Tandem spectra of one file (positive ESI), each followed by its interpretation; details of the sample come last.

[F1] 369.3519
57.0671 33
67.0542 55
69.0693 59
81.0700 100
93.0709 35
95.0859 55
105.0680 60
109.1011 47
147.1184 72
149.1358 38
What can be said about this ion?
The ion is C27H45+. Retention time: 5.0 min.

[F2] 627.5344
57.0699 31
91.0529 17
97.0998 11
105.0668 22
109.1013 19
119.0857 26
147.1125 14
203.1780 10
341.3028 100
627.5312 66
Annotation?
No formula scored well. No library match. Retention time: 5.0 min.

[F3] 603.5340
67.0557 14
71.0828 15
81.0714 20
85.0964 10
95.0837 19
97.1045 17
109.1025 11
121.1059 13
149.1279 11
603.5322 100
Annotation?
Best ion formula, uncertain: C39H71O4+. The call may need more than this one scan. Retention time: 5.1 min.

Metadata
Method: Q-TOF LC-MS/MS positive mode
Run type: pooled QC
Project: Metabolomics Workbench ST000330 - GNPS - Effects of Zinc on GI tract metabolites (Part 1: Esophagus)
